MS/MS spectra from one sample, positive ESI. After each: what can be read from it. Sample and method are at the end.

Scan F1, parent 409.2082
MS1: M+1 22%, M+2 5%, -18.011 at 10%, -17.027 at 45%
strong (>30%): 86.096 [C5H12N+] 228.134 [C10H18N3O3+]
medium (5-30%): 136.075 [C8H10NO+] 183.113 [C9H15N2O2+] 200.142 211.108 [C10H15N2O3+] 262.072 [C13H12NO5+] 279.097 [C13H15N2O5+] 296.126 [C15H20O6+•] 346.178
ID: Tentatively Ile-Asn-Tyr, CCC(C)C(N)C(=O)NC(CC(N)=O)C(=O)NC(Cc1ccc(O)cc1)C(=O)O or a related isomer (C19H28N4O6, [M+H]+). tR 355 s. CE 32.
Structure candidates for C19H28N4O6 [M+H]+, most likely first: Ile-Asn-Tyr, CCC(C)C(N)C(=O)NC(CC(N)=O)C(=O)NC(Cc1ccc(O)cc1)C(=O)O 16%; Leu-Asn-Tyr, CC(C)CC(N)C(=O)NC(CC(N)=O)C(=O)NC(Cc1ccc(O)cc1)C(=O)O 14%; other 70%

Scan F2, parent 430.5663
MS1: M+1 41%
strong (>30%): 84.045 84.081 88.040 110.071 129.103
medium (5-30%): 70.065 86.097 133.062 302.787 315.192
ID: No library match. Formula: undetermined. By mass alone: 129.103 C6H13N2O+, 110.071 C5H8N3+, 88.040 C3H6NO2+, 86.097 C5H12N+, 84.081 C5H10N+, 84.045 C4H6NO+, 70.065 C4H8N+. Commonly read as 110.071 (histidine immonium), 86.097 (leucine or isoleucine immonium), 84.081 (lysine or pipecolate immonium), though other structures fit. tR 346 s. CE 32.

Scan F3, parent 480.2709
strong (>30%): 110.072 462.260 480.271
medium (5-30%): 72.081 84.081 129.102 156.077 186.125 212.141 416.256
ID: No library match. Ranked ion formulas (unconfirmed): C24H38N3O7+ (score 0.83, explains 96%). If right, neutral C24H37N3O7, [M+H]+. Assuming C24H38N3O7+: peaks explained: 462.260 C24H36N3O6+, 416.256 C23H34N3O4+, 156.077 C6H10N3O2+, 129.102 C6H13N2O+, 110.072 C5H8N3+, 84.081 C5H10N+, 72.081 C4H10N+. Mass differences fit H2O to 462.260. The spectrum may be mixed. tR 356 s. CE 32.

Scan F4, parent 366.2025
strong (>30%): 86.096 [C5H12N+] 120.081 [C8H10N+] 233.165 [C14H21N2O+]
medium (5-30%): 72.081 [C4H10N+] 110.072 [C5H8N3+] 156.077 [C6H10N3O2+] 187.107 [C8H15N2O3+] 235.110 253.118 [C12H17N2O4+] 261.160 [C15H21N2O2+]
ID: Tentatively Phe-Leu-Ser, CC(C)CC(NC(=O)C(N)Cc1ccccc1)C(=O)NC(CO)C(=O)O or a related isomer (C18H27N3O5, [M+H]+). Likely class: Polypeptides. The spectrum may be mixed. tR 349 s. CE 32.
Structure candidates for C18H27N3O5 [M+H]+, most likely first: Phe-Ile-Ser, CCC(C)C(NC(=O)C(N)Cc1ccccc1)C(=O)NC(CO)C(=O)O 17%; Phe-Leu-Ser, CC(C)CC(NC(=O)C(N)Cc1ccccc1)C(=O)NC(CO)C(=O)O 17%; Leu-Phe-Ser, CC(C)CC(N)C(=O)NC(Cc1ccccc1)C(=O)NC(CO)C(=O)O 3%; other 63%

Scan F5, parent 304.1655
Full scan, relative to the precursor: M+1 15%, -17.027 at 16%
strong (>30%): 144.081 [C10H10N+] 159.092 [C10H11N2+] 287.139 [C16H19N2O3+]
medium (5-30%): 70.065 [C4H8N+] 116.071 [C5H10NO2+] 129.138 [C7H17N2+] 130.066 [C9H8N+] 132.081 [C9H10N+] 170.060 [C11H8NO+] 259.143
ID: [M+H]+ of C16H21N3O3; probably tryptophylvaline, CC(C)C(NC(=O)C(N)Cc1c[nH]c2ccccc12)C(=O)O or a near isomer. Likely class: Carboxylic acids and derivatives. tR 356 s. CE 32.
Structure candidates for C16H21N3O3 [M+H]+, most likely first: tryptophylvaline, CC(C)C(NC(=O)C(N)Cc1c[nH]c2ccccc12)C(=O)O 74%; other 26%

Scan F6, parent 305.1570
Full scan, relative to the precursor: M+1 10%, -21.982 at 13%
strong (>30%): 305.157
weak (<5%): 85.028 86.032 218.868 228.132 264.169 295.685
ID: Ion formula C12H26NaO7+; adduct and structure open. Another ion of the same compound would help confirm this. tR 353 s. CE 32.

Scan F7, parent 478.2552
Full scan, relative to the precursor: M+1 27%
strong (>30%): 110.071 [C5H8N3+] 460.245 [C24H34N3O6+] 478.255 [precursor]
medium (5-30%): 136.088 [C7H10N3+] 156.077 [C6H10N3O2+] 414.238 [C23H32N3O4+]
weak (<5%): 84.081 [C5H10N+] 131.086 397.213 442.235
ID: Ion C24H36N3O7+, likely [M+H]+ of C24H35N3O7; structure open. tR 353 s. CE 32.

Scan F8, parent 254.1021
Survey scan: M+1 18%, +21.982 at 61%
strong (>30%): 136.076 [C8H10NO+ tyrosine immonium] 208.097 [C11H14NO3+]
medium (5-30%): 119.049 [C8H7O+] 165.055 [C9H9O3+ (piece *C(Cc1ccc(O)cc1)C(=O)O)] 182.081 [C9H12NO3+ (piece *NC(Cc1ccc(O)cc1)C(=O)O)]
weak (<5%): 123.044 254.100 [precursor]
ID: Likely N-Lactoyl-tyrosine (N-Lac-Tyr), CC(O)C(=O)NC(Cc1ccc(O)cc1)C(=O)O (C12H15NO5, [M+H]+). tR 338 s. CE 32.
Structure candidates for C12H15NO5 [M+H]+, most likely first: N-Lactoyl-tyrosine (N-Lac-Tyr), CC(O)C(=O)NC(Cc1ccc(O)cc1)C(=O)O 90%; other 10%

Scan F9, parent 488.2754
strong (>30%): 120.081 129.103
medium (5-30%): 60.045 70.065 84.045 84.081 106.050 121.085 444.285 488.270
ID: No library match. Ranked ion formulas (unconfirmed): C26H38N3O6+ (score 0.58, explains 94%). If right, neutral C26H37N3O6, [M+H]+. Assuming C26H38N3O6+: assigned ions: 444.285 C25H38N3O4+, 129.103 C6H13N2O+, 120.081 C8H10N+, 106.050 C3H8NO3+, 84.081 C5H10N+, 84.045 C4H6NO+, 70.065 C4H8N+, 60.045 C2H6NO+. The spectrum may be mixed. tR 356 s. CE 32.

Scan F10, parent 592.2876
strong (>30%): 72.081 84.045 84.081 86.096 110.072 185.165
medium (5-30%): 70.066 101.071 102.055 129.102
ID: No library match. Formula: undetermined. By mass alone: 110.072 C5H8N3+, 102.055 C4H8NO2+, 101.071 C4H9N2O+, 86.096 C5H12N+, 84.081 C5H10N+, 84.045 C4H6NO+, 72.081 C4H10N+, 70.066 C4H8N+. Commonly read as 110.072 (histidine immonium), 86.096 (leucine or isoleucine immonium), 84.081 (lysine or pipecolate immonium), though other structures fit. The spectrum may be mixed. tR 346 s. CE 32.

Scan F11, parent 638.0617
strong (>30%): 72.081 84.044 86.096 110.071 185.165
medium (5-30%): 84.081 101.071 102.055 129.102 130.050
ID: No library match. Formula: undetermined. By mass alone: 130.050 C5H8NO3+, 129.102 C6H13N2O+, 110.071 C5H8N3+, 102.055 C4H8NO2+, 101.071 C4H9N2O+, 86.096 C5H12N+, 84.081 C5H10N+, 84.044 C4H6NO+, 72.081 C4H10N+. Commonly read as 110.071 (histidine immonium), 86.096 (leucine or isoleucine immonium), 84.081 (lysine or pipecolate immonium), though other structures fit. tR 345 s. CE 32.

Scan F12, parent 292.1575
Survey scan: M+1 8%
strong (>30%): 89.042 [C4H9S+] 292.158 [precursor]
medium (5-30%): 60.081 [C3H10N+] 85.029 [C4H5O2+] 233.084 [C10H17O4S+]
weak (<5%): 130.087 [C6H12NO2+] 144.102 185.081 [C9H13O4+]
ID: Ion formula probably C13H26NO4S+. A better scan would help confirm this. tR 343 s. CE 32.

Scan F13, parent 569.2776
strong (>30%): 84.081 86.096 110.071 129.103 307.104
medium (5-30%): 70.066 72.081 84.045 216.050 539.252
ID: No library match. Formula: undetermined. By mass alone: 129.103 C6H13N2O+, 110.071 C5H8N3+, 86.096 C5H12N+, 84.081 C5H10N+, 84.045 C4H6NO+, 72.081 C4H10N+, 70.066 C4H8N+. Commonly read as 110.071 (histidine immonium), 86.096 (leucine or isoleucine immonium), 84.081 (lysine or pipecolate immonium), though other structures fit. tR 355 s. CE 32.

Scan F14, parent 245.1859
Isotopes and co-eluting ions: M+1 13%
strong (>30%): 86.096 [C5H12N+]
medium (5-30%): 70.065 [C4H8N+] 113.035 [C4H5N2O2+] 183.912 245.188 [precursor]
weak (<5%): 69.070 [C5H9+] 120.081 [C8H10N+] 164.899 217.956 218.869
ID: Ion C12H25N2O3+, likely [M+H]+ of C12H24N2O3; structure open. Likely class: Carboxylic acids and derivatives. A better scan would help confirm this. tR 337 s. CE 32.
Structure candidates for C12H24N2O3 [M+H]+, most likely first: Leucylleucine, CC(C)CC(N)C(=O)NC(CC(C)C)C(=O)O 25%; H-Leu-Ile-OH, CCC(C)C(NC(=O)C(N)CC(C)C)C(=O)O 6%; other 69%

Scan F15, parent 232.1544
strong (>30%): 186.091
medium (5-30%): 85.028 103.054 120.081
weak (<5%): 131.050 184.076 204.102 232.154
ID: Ion formula C11H22NO4+; adduct and structure open. A better scan would help confirm this. Much of the strong signal is not assigned to this ion. The spectrum may be mixed. tR 336 s. CE 32.

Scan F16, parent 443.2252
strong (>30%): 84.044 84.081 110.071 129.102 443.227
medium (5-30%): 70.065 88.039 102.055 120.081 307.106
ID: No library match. Ranked ion formulas (unconfirmed): C18H31N6O7+ (score 0.35, explains 95%). By mass alone: 129.102 C6H13N2O+, 120.081 C8H10N+, 110.071 C5H8N3+, 102.055 C4H8NO2+, 88.039 C3H6NO2+, 84.081 C5H10N+, 84.044 C4H6NO+, 70.065 C4H8N+. Commonly read as 120.081 (phenylalanine immonium), 110.071 (histidine immonium), 84.081 (lysine or pipecolate immonium), though other structures fit. The spectrum may be mixed. tR 355 s. CE 32.

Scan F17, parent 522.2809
strong (>30%): 110.071 [C5H8N3+] 504.271 [C26H38N3O7+] 522.281 [precursor]
medium (5-30%): 70.065 [C4H8N+] 84.081 [C5H10N+] 86.096 [C5H12N+] 129.102 [C6H13N2O+] 156.077 [C6H10N3O2+] 458.266 [C25H36N3O5+] 476.275 [C25H38N3O6+]
ID: Ion C26H40N3O8+, likely [M+H]+ of C26H39N3O8; structure open. The spectrum may be mixed. tR 358 s. CE 32.

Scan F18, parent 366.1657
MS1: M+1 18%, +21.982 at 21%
strong (>30%): 72.081 [C4H10N+] 171.149 [C9H19N2O+]
medium (5-30%): 55.055 [C4H7+] 70.065 [C4H8N+] 120.081 [C8H10N+] 146.096 [C10H12N+] 199.144 [C10H19N2O2+] 201.124 [C9H17N2O3+] 233.129 [C13H17N2O2+] 287.136
ID: Ion C17H24N3O6+, likely [M+H]+ of C17H23N3O6; structure open. A better scan would help confirm this. tR 337 s. CE 32.

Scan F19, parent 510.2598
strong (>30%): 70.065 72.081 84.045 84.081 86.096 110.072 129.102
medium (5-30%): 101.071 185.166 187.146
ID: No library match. Formula: undetermined. By mass alone: 129.102 C6H13N2O+, 110.072 C5H8N3+, 101.071 C4H9N2O+, 86.096 C5H12N+, 84.081 C5H10N+, 84.045 C4H6NO+, 72.081 C4H10N+, 70.065 C4H8N+. Commonly read as 110.072 (histidine immonium), 86.096 (leucine or isoleucine immonium), 84.081 (lysine or pipecolate immonium), though other structures fit. The spectrum may be mixed. tR 349 s. CE 32.

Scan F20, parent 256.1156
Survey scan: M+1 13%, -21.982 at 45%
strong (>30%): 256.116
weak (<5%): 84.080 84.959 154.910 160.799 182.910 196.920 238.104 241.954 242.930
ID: Ion formula C10H19NNaO5+; adduct and structure open. Another ion of the same compound would help confirm this. tR 356 s. CE 32.

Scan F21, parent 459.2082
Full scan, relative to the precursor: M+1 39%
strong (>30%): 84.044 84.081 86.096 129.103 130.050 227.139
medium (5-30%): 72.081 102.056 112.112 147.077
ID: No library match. Ranked ion formulas (unconfirmed): C19H31N4O9+ (score 0.28, explains 81%). By mass alone: 147.077 C5H11N2O3+, 130.050 C5H8NO3+, 129.103 C6H13N2O+, 112.112 C7H14N+, 86.096 C5H12N+, 84.081 C5H10N+, 84.044 C4H6NO+, 72.081 C4H10N+. Commonly read as 86.096 (leucine or isoleucine immonium), 84.081 (lysine or pipecolate immonium), 84.044 (glutamate or glutamine fragment), though other structures fit. tR 349 s. CE 32.

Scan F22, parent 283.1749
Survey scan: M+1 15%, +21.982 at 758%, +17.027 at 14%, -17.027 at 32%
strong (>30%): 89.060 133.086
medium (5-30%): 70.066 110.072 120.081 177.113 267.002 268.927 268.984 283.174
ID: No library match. Ranked ion formulas (unconfirmed): C12H27O7+ (score 0.52, explains 43%). If right, neutral C12H26O7, [M+H]+. Assuming C12H27O7+: assigned ions: 133.086 C6H13O3+, 89.060 C4H9O2+. tR 354 s. CE 32.

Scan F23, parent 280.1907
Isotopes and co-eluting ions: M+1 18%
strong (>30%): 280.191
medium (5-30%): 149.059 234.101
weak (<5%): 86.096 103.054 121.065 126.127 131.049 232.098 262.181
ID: Ion formula C16H26NO3+; adduct and structure open. tR 335 s. CE 32.

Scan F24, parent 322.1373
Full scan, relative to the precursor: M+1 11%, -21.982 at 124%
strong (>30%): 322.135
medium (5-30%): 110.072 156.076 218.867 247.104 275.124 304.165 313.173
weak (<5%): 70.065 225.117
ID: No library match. Formula: undetermined. Mass differences fit C2H5NO2 to 247.104. By mass alone: 110.072 C5H8N3+, 70.065 C4H8N+. Commonly read as 110.072 (histidine immonium), 70.065 (proline immonium), though other structures fit. tR 352 s. CE 32.

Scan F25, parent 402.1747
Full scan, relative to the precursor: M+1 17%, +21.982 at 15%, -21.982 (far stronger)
strong (>30%): 271.080 [C11H12N4NaO3+] 289.092 402.173 [precursor]
medium (5-30%): 110.072 [C5H8N3+] 152.031 [C5H7NNaO3+] 154.084 [C6H13NNaO2+] 243.086 [C10H12N4NaO2+]
weak (<5%): 72.081 [C4H10N+] 84.081 [C5H10N+] 132.053 [C5H7N3Na+]
ID: Ion C17H25N5NaO5+, likely [M+Na]+ of C17H25N5O5; structure open. tR 337 s. CE 32.

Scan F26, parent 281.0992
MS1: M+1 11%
strong (>30%): 136.062 [C5H6N5+] 162.041 [C6H4N5O+]
medium (5-30%): 120.066 [C4H10NO3+] 281.099 [precursor]
ID: Tentatively 3-hydroxy-2-(7H-purin-6-ylcarbamoylamino)butanoic acid, CC(O)C(NC(=O)Nc1ncnc2nc[nH]c12)C(=O)O (C10H12N6O4, [M+H]+). tR 344 s. CE 32.
Structure candidates for C10H12N6O4 [M+H]+, most likely first: 3-hydroxy-2-(7H-purin-6-ylcarbamoylamino)butanoic acid, CC(O)C(NC(=O)Nc1ncnc2nc[nH]c12)C(=O)O 66%; other 34%

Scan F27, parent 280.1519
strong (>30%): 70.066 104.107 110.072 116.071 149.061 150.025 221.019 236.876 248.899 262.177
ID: Ion formula C13H23NNaO4+; adduct and structure open. Another ion of the same compound would help confirm this. tR 354 s. CE 32.

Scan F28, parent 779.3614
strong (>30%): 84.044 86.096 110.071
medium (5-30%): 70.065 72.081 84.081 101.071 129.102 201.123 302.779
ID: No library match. Formula: undetermined. By mass alone: 129.102 C6H13N2O+, 110.071 C5H8N3+, 101.071 C4H9N2O+, 86.096 C5H12N+, 84.081 C5H10N+, 84.044 C4H6NO+, 72.081 C4H10N+, 70.065 C4H8N+. Commonly read as 110.071 (histidine immonium), 86.096 (leucine or isoleucine immonium), 84.081 (lysine or pipecolate immonium), though other structures fit. The spectrum may be mixed. tR 336 s. CE 32.

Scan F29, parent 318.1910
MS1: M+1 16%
strong (>30%): 85.028 [C4H5O2+] 157.086 [C8H13O3+] 318.191 [precursor]
medium (5-30%): 60.081 [C3H10N+] 83.086 [C6H11+] 111.081 [C7H11O+] 139.075 [C8H11O2+] 175.097 [C8H15O4+] 259.118 [C12H19O6+]
weak (<5%): 144.102 [C7H14NO2+]
ID: Tentatively the lipid CAR 8:1;O2 (C15H27NO6, [M+H]+). tR 339 s. CE 32.

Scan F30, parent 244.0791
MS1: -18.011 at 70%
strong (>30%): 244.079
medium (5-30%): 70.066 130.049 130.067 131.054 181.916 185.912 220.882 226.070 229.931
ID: Ion formula probably C8H15NNaO6+. A better scan would help confirm this. tR 355 s. CE 32.

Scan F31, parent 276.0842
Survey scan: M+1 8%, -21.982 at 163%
strong (>30%): 276.084 [precursor]
medium (5-30%): 113.021 [C3H6NaO3+] 158.058 [C8H9NNaO+] 253.155
weak (<5%): 110.071 119.139 204.063 [C9H11NNaO3+] 218.870 230.148
ID: Likely N-Lactoyl-tyrosine (N-Lac-Tyr), CC(O)C(=O)NC(Cc1ccc(O)cc1)C(=O)O (C12H15NO5, [M+Na]+). Another ion of the same compound would help confirm this. tR 339 s. CE 32.

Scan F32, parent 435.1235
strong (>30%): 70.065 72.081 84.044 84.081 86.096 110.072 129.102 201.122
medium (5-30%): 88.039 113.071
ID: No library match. Formula: undetermined. By mass alone: 129.102 C6H13N2O+, 113.071 C5H9N2O+, 86.096 C5H12N+, 84.081 C5H10N+, 84.044 C4H6NO+, 72.081 C4H10N+, 70.065 C4H8N+. Commonly read as 86.096 (leucine or isoleucine immonium), 84.081 (lysine or pipecolate immonium), 84.044 (glutamate or glutamine fragment), though other structures fit. The spectrum may be mixed. tR 346 s. CE 32.

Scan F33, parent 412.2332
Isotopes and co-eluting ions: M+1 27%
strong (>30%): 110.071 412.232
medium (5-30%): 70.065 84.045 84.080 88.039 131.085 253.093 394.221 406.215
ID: Ion formula probably C21H34NO7+. A better scan would help confirm this. tR 358 s. CE 32.

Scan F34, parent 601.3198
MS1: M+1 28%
strong (>30%): 84.081 [C5H10N+] 129.102 [C6H13N2O+] 601.319 [precursor]
medium (5-30%): 84.044 [C4H6NO+] 102.055 [C4H8NO2+] 240.134 [C11H18N3O3+] 260.197 [C12H26N3O3+]
weak (<5%): 140.071 488.239 583.308
ID: Ion C26H45N6O10+, likely [M+H]+ of C26H44N6O10; structure open. tR 359 s. CE 32.

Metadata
Organism or sample type: Homo sapiens
Mass spectrometer: Thermo Q Exactive HF-X Orbitrap
Study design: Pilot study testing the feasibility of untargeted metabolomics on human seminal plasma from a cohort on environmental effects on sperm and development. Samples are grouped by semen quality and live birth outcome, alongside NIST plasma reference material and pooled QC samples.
Material: seminal plasma
Clinical group: normal semen quality
Birth outcome: Live birth
Run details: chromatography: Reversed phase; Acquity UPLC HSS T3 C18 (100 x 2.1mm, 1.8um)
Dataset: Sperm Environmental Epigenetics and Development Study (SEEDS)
